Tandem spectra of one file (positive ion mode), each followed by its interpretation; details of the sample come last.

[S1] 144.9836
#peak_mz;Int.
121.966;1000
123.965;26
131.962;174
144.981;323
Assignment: Likely inorganic or metal-containing ion. RT 10.3 min.

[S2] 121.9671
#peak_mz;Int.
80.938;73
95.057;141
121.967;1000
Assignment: Likely inorganic or metal-containing ion. This scan alone may not settle the call. RT 10.3 min.

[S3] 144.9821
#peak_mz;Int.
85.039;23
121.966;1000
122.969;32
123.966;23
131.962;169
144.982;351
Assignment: Likely inorganic or metal-containing ion. RT 10.4 min.

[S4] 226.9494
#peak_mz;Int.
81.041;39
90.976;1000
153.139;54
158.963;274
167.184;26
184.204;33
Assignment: Likely inorganic or metal-containing ion. This scan alone may not settle the call. RT 10.4 min.

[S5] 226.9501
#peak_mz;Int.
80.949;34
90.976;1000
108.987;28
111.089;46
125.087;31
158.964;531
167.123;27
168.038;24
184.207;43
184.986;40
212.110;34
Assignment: Probably not a sample metabolite as such: salt cluster ion, C3H3O6Na4+. This scan alone may not settle the call. RT 10.4 min.

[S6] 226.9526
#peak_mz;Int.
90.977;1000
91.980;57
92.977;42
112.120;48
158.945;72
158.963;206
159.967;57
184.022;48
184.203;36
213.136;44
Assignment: Probably not a sample metabolite as such: salt cluster ion, C3H3O6Na4+. RT 10.4 min.

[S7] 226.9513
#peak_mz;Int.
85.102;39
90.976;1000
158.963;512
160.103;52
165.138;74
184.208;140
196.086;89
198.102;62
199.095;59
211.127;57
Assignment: Probably not a sample metabolite as such: salt cluster ion, C3H3O6Na4+. RT 10.4 min.

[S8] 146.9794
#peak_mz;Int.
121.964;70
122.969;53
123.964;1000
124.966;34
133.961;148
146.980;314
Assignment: Likely inorganic or metal-containing ion. RT 10.4 min.

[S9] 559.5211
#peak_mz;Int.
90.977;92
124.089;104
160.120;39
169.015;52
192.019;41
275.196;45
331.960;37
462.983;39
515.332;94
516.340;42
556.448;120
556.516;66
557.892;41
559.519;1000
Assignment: Best ion formula, uncertain: C34H68N2NaO2+. This ion alone may not settle the call. RT 10.4 min.

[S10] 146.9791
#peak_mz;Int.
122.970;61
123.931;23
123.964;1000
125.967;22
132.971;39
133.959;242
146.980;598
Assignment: Likely inorganic or metal-containing ion. RT 10.5 min.

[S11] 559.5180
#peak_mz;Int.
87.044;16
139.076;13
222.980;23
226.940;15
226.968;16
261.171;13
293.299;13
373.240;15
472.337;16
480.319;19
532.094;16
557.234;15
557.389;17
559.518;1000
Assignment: Best ion formula, uncertain: C34H68N2NaO2+. This ion alone may not settle the call. RT 10.5 min.

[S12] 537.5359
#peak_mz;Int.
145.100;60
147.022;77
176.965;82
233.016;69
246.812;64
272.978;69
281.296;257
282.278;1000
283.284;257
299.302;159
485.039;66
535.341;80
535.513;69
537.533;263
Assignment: Ion C34H69N2O2+, likely [M+H]+ of C34H68N2O2; structure open. RT 10.5 min.
Chance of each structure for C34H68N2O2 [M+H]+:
- 0.29 N-[2-(hexadecanoylamino)ethyl]hexadecanamide, CCCCCCCCCCCCCCCC(=O)NCCNC(=O)CCCCCCCCCCCCCCC
- 0.05 2-hexyl-N-[2-(2-hexyldecanoylamino)ethyl]decanamide, CCCCCCCCC(CCCCCC)C(=O)NCCNC(=O)C(CCCCCC)CCCCCCCC
- 0.66 none of these

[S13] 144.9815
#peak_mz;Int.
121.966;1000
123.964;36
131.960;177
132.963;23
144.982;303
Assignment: Likely inorganic or metal-containing ion. RT 10.5 min.

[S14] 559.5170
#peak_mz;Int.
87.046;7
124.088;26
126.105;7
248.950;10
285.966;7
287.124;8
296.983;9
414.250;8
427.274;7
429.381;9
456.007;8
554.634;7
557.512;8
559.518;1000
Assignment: Best ion formula, uncertain: C34H68N2NaO2+. This ion alone may not settle the call. RT 10.5 min.

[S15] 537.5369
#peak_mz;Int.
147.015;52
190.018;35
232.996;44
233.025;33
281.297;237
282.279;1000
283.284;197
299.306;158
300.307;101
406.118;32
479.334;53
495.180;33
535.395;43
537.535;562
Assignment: Ion C34H69N2O2+, likely [M+H]+ of C34H68N2O2; structure open. This scan alone may not settle the call. RT 10.5 min.
Chance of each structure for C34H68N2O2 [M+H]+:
- 0.45 N-[2-(hexadecanoylamino)ethyl]hexadecanamide, CCCCCCCCCCCCCCCC(=O)NCCNC(=O)CCCCCCCCCCCCCCC
- 0.55 none of these

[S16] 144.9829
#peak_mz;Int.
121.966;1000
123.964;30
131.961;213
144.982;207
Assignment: Likely inorganic or metal-containing ion. RT 10.5 min.

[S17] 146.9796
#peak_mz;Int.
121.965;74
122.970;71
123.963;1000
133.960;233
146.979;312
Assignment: Likely inorganic or metal-containing ion. RT 10.5 min.

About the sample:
Source: Homo sapiens
Instrument: maXis impact HD
Study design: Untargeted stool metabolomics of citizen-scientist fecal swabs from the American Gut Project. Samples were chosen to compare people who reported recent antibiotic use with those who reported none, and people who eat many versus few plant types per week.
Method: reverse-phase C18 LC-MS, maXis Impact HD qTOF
Extract: 90% ethanol-water
Material: stool (fecal swab)
Dataset: American Gut Phase 1 - Metabolomics
